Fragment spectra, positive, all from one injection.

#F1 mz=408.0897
185.042:1[C6H10NaO5+] 228.026:2[C10H7NNaO4+] 246.037:31[C10H9NNaO5+] 246.062:2 346.089:11[C15H17NNaO7+] 364.098:2 378.932:1 390.078:8 408.090:100[precursor]
What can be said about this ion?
Ion C16H19NNaO10+, likely [M+Na]+ of C16H19NO10; structure open. Estimated probability 0.86. It comes off at 139 s.
Possible structures for C16H19NO10 [M+Na]+ (probability): Zeanoside C, O=C(O)CC1(O)C(=O)Nc2c(OC3OC(CO)C(O)C(O)C3O)cccc21, p=39%; O=CN1c2cc(O)c(OC3OC(CO)C(O)C(O)C3O)cc2CC1C(=O)O, p=6%; other, p=55%

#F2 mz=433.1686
50.992:1 63.068:1 66.886:1 128.022:1 196.846:2 363.089:73[C12H20NaO11+] 365.104:22[C12H22NaO11+] 369.122:2 387.133:2 433.168:100[precursor]
Annotation?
Ion formula probably C17H30NaO11+. Another ion of the same compound would help confirm this. Estimated probability 0.54. It comes off at 181 s.

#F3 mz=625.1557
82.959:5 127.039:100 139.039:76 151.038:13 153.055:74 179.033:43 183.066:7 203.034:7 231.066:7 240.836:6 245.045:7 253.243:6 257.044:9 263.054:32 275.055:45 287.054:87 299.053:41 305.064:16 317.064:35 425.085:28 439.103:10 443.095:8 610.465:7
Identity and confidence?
Fragments with one fitting formula: 153.055 C8H9O3+, 151.038 C8H7O3+, 139.039 C7H7O3+, 127.039 C6H7O3+. It comes off at 195 s.

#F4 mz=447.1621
63.073:1 137.133:1[C10H17+] 141.054:3[C7H9O3+] 183.083:1 205.046:4[C9H10NaO4+] 250.055:2 250.081:26[C11H15NaO5+•] 278.128:1 285.099:1 285.131:19[C12H22NaO6+] 352.985:1 399.138:1 402.175:1 447.162:100[precursor]
Annotation?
Ion formula probably C21H28NaO9+. Estimated probability 0.74. It comes off at 240 s.

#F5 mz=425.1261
61.011:6[C2H5S+] 69.034:5[C4H5O+] 121.032:100[C4H9O2S+] 133.032:5[C5H9O2S+] 185.096:10[C13H13O+] 200.083:15[C13H12O2+•] 201.091:5[C13H13O2+] 213.091:7[C14H13O2+] 223.112:8[C16H15O+] 229.086:5[C14H13O3+] 241.086:10[C15H13O3+] 251.106:10[C17H15O2+] 252.114:22[C17H16O2+•] 253.121:5 265.085:6[C17H13O3+] 269.117:8[C17H17O3+] 275.092:7[C15H15O5+] 279.101:6[C18H15O3+] 280.109:31[C18H16O3+•] 297.112:5[C18H17O4+] 298.119:11[C18H18O4+•] 305.101:67[C16H17O6+] 308.103:5 325.107:5[C19H17O5+] 326.114:21[C19H18O5+•] 343.118:10[C19H19O6+] 344.125:9 425.126:74[precursor]
Identity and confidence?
[M+H]+ of C20H24O8S; a weak lead is C[S+]([O-])CC(C)(O)C1OC(=O)C=C2C3(C)C4OC4CC4(C)C(=O)OC(C43)C3OC231 or something close to it. Class: Naphthopyrans. Estimated probability 0.52. It comes off at 249 s.

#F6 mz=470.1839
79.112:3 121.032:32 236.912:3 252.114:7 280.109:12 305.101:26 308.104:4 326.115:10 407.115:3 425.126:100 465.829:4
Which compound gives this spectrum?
Ion formula probably C21H29N2O10+. What was isolated is the M+1 isotope of that ion. It comes off at 250 s.

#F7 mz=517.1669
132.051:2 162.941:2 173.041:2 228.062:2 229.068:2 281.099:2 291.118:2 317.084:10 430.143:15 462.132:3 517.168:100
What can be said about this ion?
Ion formula probably C24H30NaO11+. It comes off at 260 s.

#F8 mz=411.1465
61.011:3[C2H5S+] 109.101:5[C8H13+] 121.032:69[C4H9O2S+] 205.122:3[C13H17O2+] 227.106:5[C15H15O2+] 227.143:3 245.117:8[C15H17O3+] 255.137:11[C17H19O2+] 256.145:22[C17H20O2+•] 257.152:3 261.111:16[C15H17O4+] 269.117:4[C17H17O3+] 273.112:2 273.148:5[C17H21O3+] 283.132:9[C18H19O3+] 284.140:34[C18H20O3+•] 285.147:5 291.122:25[C16H19O5+] 301.143:6[C18H21O4+] 302.151:3 311.127:5 312.135:38[C19H20O4+•] 329.138:19[C19H21O5+] 330.145:19[C19H22O5+•] 331.153:3 347.130:7 393.136:8[C20H25O6S+] 411.147:100[precursor]
What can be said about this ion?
[M+H]+ of C20H26O7S; a weak lead is C[S+]([O-])CC(C)(O)C1OC(=O)C=C2C3(C)CCCC4(C)C(=O)OC(C43)C3OC231 or something close to it. Estimated probability 0.51. It comes off at 281 s.
Possible structures for C20H26O7S [M+H]+ (probability): C[S+]([O-])CC(C)(O)C1OC(=O)C=C2C3(C)CCCC4(C)C(=O)OC(C43)C3OC231, p=29%; other, p=71%

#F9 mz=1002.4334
115.039:2 133.049:3 137.060:2 150.076:4 151.075:9[C9H11O2+] 163.075:3 177.091:3 189.091:4 207.102:2 249.113:1 255.101:1 285.111:2 287.127:17[C17H19O4+] 299.127:1 311.128:2 313.143:21[C19H21O4+] 331.153:100[C19H23O5+] 343.153:6[C20H23O5+] 355.154:2 409.165:1 445.184:2 463.195:5[C24H31O9+]
Identity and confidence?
Likely Massonianoside B, COc1cc(C2Oc3c(O)cc(CCCO)cc3C2CO)ccc1OC1OC(C)C(O)C(O)C1O or a close isomer (C25H32O10, [2M+NH4]+). Another ion of the same compound would help confirm this. Estimated probability 0.70. It comes off at 288 s.

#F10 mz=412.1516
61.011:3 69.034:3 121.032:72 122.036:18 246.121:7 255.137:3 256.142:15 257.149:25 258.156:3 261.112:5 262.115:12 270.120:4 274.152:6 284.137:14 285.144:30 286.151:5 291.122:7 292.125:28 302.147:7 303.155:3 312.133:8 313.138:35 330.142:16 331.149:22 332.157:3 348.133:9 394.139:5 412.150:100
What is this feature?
Ion formula probably C20H27O7S+. What was isolated is the M+1 isotope of that ion. It comes off at 324 s.

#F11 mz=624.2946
107.086:4 107.911:3 113.034:3 118.080:4 130.050:8[C5H8NO3+] 133.111:3 149.038:5 177.033:100 193.123:3 207.205:3 231.040:3 245.154:7[C16H21O2+] 255.211:8[C19H27+] 288.064:14[C10H14N3O5S+] 301.215:23[C18H27N3O+•] 306.075:40[C10H16N3O6S+] 324.083:6
Best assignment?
Ion formula probably C30H46N3O9S+. Class: Carboxylic acids and derivatives. Estimated probability 0.65. It comes off at 331 s.

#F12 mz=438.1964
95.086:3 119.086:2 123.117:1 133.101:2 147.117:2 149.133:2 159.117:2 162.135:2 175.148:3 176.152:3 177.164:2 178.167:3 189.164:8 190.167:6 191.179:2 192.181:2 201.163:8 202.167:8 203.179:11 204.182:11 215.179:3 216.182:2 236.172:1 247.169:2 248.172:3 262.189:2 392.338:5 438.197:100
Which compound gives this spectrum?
Fragments with one fitting formula: 159.117 C12H15+, 149.133 C11H17+, 147.117 C11H15+, 133.101 C10H13+, 123.117 C9H15+, 119.086 C9H11+, 95.086 C7H11+. It comes off at 456 s.

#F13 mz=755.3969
176.080:4 191.104:5[C10H16NaO2+] 205.083:10[C10H14NaO3+] 208.070:2 215.104:1 217.121:2 219.099:3 229.120:2 273.110:2 288.132:1 301.141:13[C16H22NaO4+] 316.165:2 327.193:3 329.136:48[C17H22NaO5+] 329.170:3 343.188:2 344.159:30[C18H25NaO5+•] 355.188:1 361.161:9[C18H26NaO6+] 371.183:2 389.193:100[C20H30NaO6+]
Which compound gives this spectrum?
Ion formula probably C40H60NaO12+. Another ion of the same compound would help confirm this. Estimated probability 0.71. It comes off at 456 s.

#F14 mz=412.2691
83.086:11[C6H11+] 95.086:12[C7H11+] 107.086:16[C8H11+] 119.086:10[C9H11+] 121.101:15[C9H13+] 123.117:11[C9H15+] 133.101:15[C10H13+] 135.080:9[C9H11O+] 137.096:8[C9H13O+] 145.102:8[C11H13+] 151.075:10[C9H11O2+] 151.112:9[C10H15O+] 157.102:9[C12H13+] 159.117:12[C12H15+] 166.099:20[C10H14O2+•] 173.133:11[C13H17+] 177.164:11[C13H21+] 178.167:11 190.167:9 199.148:11[C15H19+] 241.196:8 253.195:70[C19H25+] 261.148:23 269.190:22[C19H25O+] 287.200:12[C19H27O2+] 299.200:22[C20H27O2+] 371.182:75 412.270:100[precursor]
Which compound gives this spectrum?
Ion formula probably C22H38NO6+. This scan alone may not settle the call. Estimated probability 0.88. It comes off at 456 s.

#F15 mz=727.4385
119.086:2 175.072:1 205.083:2 205.121:1 259.130:2 287.161:10[C16H24NaO3+] 315.156:36[C17H24NaO4+] 315.190:2 327.193:2 330.180:17[C18H27NaO4+•] 330.215:1 341.208:3 347.183:14[C18H28NaO5+] 357.203:4[C20H30NaO4+] 375.214:100[C20H32NaO5+] 686.435:4
Identity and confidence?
Ion formula probably C40H64NaO10+. Estimated probability 0.74. It comes off at 459 s.

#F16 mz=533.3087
73.959:4 148.049:6 167.867:6 191.104:13[C10H16NaO2+] 273.146:9[C15H22NaO3+] 301.141:13[C16H22NaO4+] 315.156:15[C17H24NaO4+] 329.170:9 336.374:5 339.153:5 344.196:5 355.188:11[C20H28NaO4+] 357.166:100[C19H26NaO5+] 357.207:7 372.189:5 487.302:19[C27H44NaO6+] 500.345:8 533.313:8[precursor]
Annotation?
Ion C28H46NaO8+, likely [M+Na]+ of C28H46O8; structure open. This scan alone may not settle the call. Estimated probability 0.75. It comes off at 463 s.

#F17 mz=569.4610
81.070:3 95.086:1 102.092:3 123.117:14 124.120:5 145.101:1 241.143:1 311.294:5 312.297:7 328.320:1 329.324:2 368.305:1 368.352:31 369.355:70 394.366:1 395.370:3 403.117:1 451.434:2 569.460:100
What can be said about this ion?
Ion formula probably C33H62NO6+. What was isolated is the M+1 isotope of that ion. It comes off at 464 s.

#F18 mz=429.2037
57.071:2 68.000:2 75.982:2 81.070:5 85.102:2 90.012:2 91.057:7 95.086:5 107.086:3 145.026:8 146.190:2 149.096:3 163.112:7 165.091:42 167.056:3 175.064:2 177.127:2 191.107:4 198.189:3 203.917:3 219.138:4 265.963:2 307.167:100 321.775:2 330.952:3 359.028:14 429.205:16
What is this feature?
Candidate ion formulas, none certain: C21H34O7P+ 0.60. Top candidate: [M+H]+ of C21H33O7P. Under C21H34O7P+: fragment formulas: 307.167 C14H28O5P+, 191.107 C12H15O2+, 165.091 C10H13O2+, 163.112 C11H15O+, 145.026 C2H10O5P+, 95.086 C7H11+, 81.070 C6H9+. It comes off at 491 s.

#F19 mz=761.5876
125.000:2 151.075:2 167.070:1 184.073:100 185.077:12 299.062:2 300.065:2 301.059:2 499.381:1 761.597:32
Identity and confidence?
Probably PC 34:1, C42H82NO8P, as [M+H]+. What was isolated is the M+1 isotope of that ion. Estimated probability 0.87. It comes off at 494 s.

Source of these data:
Organism or sample type: Podocarpus macrophyllus
Acquired on: Orbitrap Fusion
Setting: botanical garden, adult live plants
Material: flower
Study: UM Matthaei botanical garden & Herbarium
Tags: Plant peptides
